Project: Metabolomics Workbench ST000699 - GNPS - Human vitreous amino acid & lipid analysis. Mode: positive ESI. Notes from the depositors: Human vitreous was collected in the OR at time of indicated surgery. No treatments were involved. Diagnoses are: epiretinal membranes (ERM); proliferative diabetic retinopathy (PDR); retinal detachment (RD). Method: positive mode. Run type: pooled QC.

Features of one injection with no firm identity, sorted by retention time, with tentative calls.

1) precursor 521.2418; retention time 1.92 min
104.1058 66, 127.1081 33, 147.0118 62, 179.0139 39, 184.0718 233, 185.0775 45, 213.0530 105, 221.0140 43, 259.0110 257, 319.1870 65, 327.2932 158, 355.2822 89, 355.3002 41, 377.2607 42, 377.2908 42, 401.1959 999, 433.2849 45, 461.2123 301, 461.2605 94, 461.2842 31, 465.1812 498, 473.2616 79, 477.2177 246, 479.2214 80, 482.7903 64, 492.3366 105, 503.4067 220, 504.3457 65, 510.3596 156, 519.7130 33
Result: Tentative composition C28H33N4O6+. The call may need more than this one scan.

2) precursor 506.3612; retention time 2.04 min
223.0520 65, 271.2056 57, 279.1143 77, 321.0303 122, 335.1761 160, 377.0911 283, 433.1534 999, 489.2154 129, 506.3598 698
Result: Tentative composition C26H53NO6P+. Much of the strong signal is not assigned to this ion.

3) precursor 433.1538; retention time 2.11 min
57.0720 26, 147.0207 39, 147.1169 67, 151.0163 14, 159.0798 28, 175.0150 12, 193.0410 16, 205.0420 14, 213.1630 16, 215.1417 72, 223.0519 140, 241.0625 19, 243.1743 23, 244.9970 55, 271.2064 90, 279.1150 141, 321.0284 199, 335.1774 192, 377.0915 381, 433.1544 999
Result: Losses from the precursor: C4H8 to 377.0915, H3PO4 to 335.1774. Small ions: 147.1169 C11H15+. Candidate ion formulas, none certain: C24H27NaO4P+ 0.09. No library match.

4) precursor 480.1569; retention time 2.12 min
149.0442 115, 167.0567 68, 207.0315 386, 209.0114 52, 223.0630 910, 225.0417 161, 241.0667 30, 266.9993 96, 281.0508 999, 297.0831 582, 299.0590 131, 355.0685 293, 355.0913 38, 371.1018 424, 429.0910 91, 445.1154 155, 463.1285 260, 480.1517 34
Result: No formula scored well. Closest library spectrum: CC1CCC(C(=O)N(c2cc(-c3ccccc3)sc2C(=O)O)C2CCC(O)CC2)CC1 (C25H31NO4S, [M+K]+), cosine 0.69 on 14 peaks; too weak to name it.

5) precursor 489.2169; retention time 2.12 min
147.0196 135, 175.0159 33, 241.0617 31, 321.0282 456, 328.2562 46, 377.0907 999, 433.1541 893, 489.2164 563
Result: Tentative composition C23H39O7P2+. This ion alone may not settle the call.
Peaks:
147.0196 = C5H8O3P+
321.0282 = C11H15O7P2+ loss of C12H24
377.0907 = C15H23O7P2+ loss of C8H16
433.1541 = C19H31O7P2+ loss of C4H8
489.2164 = C23H39O7P2+ (precursor)

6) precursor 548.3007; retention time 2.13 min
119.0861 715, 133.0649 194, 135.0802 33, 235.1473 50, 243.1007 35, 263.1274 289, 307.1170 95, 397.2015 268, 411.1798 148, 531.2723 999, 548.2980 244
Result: Likely formula C33H38O6 ([M+NH4]+, ion C33H42NO6+).
Peaks:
119.0861 = C9H11+
133.0649 = C9H9O+
235.1473 = C18H19+
263.1274 = C15H19O4+
307.1170 = C16H19O6+
397.2015 = C24H29O5+ loss of C9H13NO
411.1798 = C24H27O6+ loss of C9H15N
531.2723 = C33H39O6+ loss of NH3
548.2980 = C33H42NO6+ (precursor)

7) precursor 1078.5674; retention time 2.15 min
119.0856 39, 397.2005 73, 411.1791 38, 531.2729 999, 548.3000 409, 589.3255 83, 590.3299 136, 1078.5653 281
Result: Tentative composition C66H80NO12+. This ion alone may not settle the call. Much of the strong signal is not assigned to this ion.

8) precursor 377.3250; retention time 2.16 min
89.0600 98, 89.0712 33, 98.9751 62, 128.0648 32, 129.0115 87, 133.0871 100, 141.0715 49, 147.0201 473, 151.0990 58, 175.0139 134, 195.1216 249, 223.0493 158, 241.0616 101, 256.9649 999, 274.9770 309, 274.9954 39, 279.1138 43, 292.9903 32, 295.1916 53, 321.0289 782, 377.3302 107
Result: Tentative composition C21H45O5+.

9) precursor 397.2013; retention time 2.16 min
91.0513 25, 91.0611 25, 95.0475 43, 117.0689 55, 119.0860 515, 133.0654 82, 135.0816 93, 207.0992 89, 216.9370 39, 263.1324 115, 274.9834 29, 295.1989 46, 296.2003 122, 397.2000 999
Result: Tentative composition C24H29O5+.
Possible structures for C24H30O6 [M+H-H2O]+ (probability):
0.17 Dimethyldibenzylidene sorbitol, Cc1ccc(C2OC3COC(c4ccc(C)c(C)c4)OC3C(C(O)CO)O2)cc1C
0.83 not listed
Peaks:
117.0689 = C9H9+
119.0860 = C9H11+
133.0654 = C9H9O+
135.0816 = C9H11O+
397.2000 = C24H29O5+ (precursor)

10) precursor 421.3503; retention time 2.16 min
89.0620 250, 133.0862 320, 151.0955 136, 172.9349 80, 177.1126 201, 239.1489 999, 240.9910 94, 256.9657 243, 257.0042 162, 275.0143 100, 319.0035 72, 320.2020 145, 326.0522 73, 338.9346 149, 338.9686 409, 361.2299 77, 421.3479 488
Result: The ion is C23H49O6+. This scan alone may not settle the call.

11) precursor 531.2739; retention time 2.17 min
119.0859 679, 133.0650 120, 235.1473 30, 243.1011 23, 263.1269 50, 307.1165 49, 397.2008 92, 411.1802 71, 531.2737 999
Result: Tentative composition C33H39O6+. This ion alone may not settle the call.
Peaks:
119.0859 = C9H11+
133.0650 = C9H9O+
235.1473 = C18H19+
263.1269 = C15H19O4+
307.1165 = C16H19O6+
397.2008 = C24H29O5+ loss of C9H10O
411.1802 = C24H27O6+ loss of C9H12
531.2737 = C33H39O6+ (precursor)

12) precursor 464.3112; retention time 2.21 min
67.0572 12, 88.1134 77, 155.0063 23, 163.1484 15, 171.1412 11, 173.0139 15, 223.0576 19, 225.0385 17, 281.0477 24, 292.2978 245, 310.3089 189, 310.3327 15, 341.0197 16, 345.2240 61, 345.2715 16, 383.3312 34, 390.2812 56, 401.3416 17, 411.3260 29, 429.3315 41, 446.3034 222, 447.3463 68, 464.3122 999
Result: Losses from the precursor: H2O to 446.3034. Small ions: 163.1484 C12H19+. No formula scored well. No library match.

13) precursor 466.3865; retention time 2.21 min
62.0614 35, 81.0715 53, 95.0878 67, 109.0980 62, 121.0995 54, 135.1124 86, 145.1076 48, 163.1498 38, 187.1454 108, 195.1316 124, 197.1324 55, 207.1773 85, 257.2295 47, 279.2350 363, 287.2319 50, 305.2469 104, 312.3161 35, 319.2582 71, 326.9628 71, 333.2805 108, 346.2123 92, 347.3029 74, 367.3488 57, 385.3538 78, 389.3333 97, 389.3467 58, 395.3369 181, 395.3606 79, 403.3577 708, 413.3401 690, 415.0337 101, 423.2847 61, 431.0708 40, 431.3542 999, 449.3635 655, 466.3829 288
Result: Tentatively the lipid FA 28:4;O2 (C28H48O4, [M+NH4]+).
Peaks:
197.1324 = C15H17+
305.2469 = C20H33O2+ loss of C8H19NO2
333.2805 = C22H37O2+ loss of C6H15NO2
403.3577 = C27H47O2+ loss of CH5NO2
413.3401 = C28H45O2+ loss of 2 H2O + NH3
431.3542 = C28H47O3+ loss of H2O + NH3
449.3635 = C28H49O4+ loss of NH3

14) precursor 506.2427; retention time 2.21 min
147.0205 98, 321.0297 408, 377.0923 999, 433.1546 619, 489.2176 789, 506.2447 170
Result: Likely formula C23H38O7P2 ([M+NH4]+, ion C23H42NO7P2+).
Possible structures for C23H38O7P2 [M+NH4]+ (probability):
0.18 CC(C)(C)c1cc(C(C)(C)C)c(OP2OCC3(CO2)COP(=O)(O)OC3)c(C(C)(C)C)c1 (in silico)
0.82 not listed
Peaks:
147.0205 = C5H8O3P+
321.0297 = C11H15O7P2+ loss of C12H27N
377.0923 = C15H23O7P2+ loss of C8H19N
433.1546 = C19H31O7P2+ loss of C4H11N
489.2176 = C23H39O7P2+ loss of NH3
506.2447 = C23H42NO7P2+ (precursor)

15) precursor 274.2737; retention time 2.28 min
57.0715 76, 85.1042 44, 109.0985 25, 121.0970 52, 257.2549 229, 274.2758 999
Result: The ion is C16H36NO2+.
